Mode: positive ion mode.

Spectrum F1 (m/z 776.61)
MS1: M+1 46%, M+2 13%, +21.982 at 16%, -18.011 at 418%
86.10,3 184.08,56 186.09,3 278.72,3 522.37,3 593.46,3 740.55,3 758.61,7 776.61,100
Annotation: Tentative composition C43H87NO8P+. This scan alone may not settle the call. Elutes at 2.3 min.

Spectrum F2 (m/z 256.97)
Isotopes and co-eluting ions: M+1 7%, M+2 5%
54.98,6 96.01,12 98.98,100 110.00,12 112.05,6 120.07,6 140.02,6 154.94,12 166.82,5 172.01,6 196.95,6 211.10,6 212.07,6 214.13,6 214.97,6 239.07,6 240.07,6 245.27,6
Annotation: Reads as inorganic or metal-containing ion. This scan alone may not settle the call. Elutes at 3.0 min.

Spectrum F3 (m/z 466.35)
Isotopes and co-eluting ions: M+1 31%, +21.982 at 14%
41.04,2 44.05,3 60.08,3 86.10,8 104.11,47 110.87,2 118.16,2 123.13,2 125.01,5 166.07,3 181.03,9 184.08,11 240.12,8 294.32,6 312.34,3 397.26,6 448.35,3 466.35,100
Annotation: Tentative composition C27H48NO5+. This spectrum alone may not be enough to confirm it. Elutes at 2.7 min.

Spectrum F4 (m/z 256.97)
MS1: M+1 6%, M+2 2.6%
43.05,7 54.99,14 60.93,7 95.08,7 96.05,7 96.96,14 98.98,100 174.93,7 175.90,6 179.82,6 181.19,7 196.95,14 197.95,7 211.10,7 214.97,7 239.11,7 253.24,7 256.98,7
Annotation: Reads as inorganic or metal-containing ion. This scan alone may not settle the call. Elutes at 3.0 min.

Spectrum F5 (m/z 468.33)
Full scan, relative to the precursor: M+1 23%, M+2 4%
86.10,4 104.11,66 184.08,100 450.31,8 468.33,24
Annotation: Tentative composition C23H51NO4PS+. This scan alone may not settle the call. Elutes at 2.9 min.

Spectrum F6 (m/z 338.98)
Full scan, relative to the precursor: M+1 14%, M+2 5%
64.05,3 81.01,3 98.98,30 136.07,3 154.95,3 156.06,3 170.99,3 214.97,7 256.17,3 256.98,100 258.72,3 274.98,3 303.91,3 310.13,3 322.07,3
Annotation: Reads as inorganic or metal-containing ion. This scan alone may not settle the call. Elutes at 3.0 min.

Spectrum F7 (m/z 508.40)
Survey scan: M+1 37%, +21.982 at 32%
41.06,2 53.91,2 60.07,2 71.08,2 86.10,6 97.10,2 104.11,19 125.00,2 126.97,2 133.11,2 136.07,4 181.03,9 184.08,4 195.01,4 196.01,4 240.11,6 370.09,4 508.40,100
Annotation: Tentative composition C30H54NO5+. This spectrum alone may not be enough to confirm it. Elutes at 2.5 min.

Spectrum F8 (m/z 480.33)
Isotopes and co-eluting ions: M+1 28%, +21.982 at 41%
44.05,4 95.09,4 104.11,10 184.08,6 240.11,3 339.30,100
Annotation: Tentative composition C27H46NO6+. This spectrum alone may not be enough to confirm it. Elutes at 2.8 min.

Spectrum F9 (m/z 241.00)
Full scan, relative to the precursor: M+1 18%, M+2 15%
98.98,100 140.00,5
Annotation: Reads as inorganic or metal-containing ion. Elutes at 3.0 min.

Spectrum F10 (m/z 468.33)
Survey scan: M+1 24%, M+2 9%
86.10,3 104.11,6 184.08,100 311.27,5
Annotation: Tentative composition C23H51NO4PS+. This scan alone may not settle the call. Elutes at 2.9 min.
Possible structures (probability): CCCCCCCCCCCCCCCCSCCOP(=O)([O-])OCC[N+](C)(C)C as [M+H]+ (0.11); CCCCCCCCCCCCCCCSCCCOP(=O)(O)OCC[N+](C)(C)C as [M+H]+ (0.03); not listed (0.86)

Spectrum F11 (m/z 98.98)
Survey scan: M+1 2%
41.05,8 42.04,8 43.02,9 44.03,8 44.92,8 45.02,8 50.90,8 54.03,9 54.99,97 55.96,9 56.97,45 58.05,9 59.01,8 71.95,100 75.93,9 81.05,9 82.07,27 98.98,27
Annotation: Reads as inorganic or metal-containing ion. Elutes at 3.0 min.

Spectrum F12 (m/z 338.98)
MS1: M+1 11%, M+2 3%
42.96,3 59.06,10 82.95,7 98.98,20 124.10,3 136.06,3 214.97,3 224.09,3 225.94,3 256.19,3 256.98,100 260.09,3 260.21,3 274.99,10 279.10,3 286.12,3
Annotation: Reads as inorganic or metal-containing ion. This scan alone may not settle the call. Elutes at 3.0 min.

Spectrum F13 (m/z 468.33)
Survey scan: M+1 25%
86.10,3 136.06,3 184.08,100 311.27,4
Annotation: Tentative composition C23H51NO4PS+. This scan alone may not settle the call. Elutes at 2.8 min.
Possible structures (probability): CCCCCCCCCCCCCCCCSCCOP(=O)([O-])OCC[N+](C)(C)C as [M+H]+ (0.11); CCCCCCCCCCCCCCCSCCCOP(=O)(O)OCC[N+](C)(C)C as [M+H]+ (0.03); not listed (0.86)

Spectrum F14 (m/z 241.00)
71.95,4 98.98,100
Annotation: Reads as inorganic or metal-containing ion. Elutes at 3.0 min.

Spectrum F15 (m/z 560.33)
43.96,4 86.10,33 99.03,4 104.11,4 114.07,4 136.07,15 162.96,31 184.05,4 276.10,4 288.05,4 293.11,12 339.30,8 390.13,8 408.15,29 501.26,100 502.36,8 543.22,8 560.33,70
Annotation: A weak lead: PC 18:0, C26H52NO8P, [M+Na]+. Elutes at 2.7 min.

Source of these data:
Organism: Homo sapiens
Mass spectrometer: ABI Sciex 6600 TripleTOF
Preparation in this study: Cells extracted with acetonitrile:methanol:water 2:2:1 with labeled internal standards, homogenized, sonicated, dried, reconstituted in 50% acetonitrile; HILIC (BEH Amide) UPLC with TripleTOF 6600 IDA, positive mode.
Material: breast cancer cells
Genotype: YEATS6 knockdown
Strain: MCF-7
This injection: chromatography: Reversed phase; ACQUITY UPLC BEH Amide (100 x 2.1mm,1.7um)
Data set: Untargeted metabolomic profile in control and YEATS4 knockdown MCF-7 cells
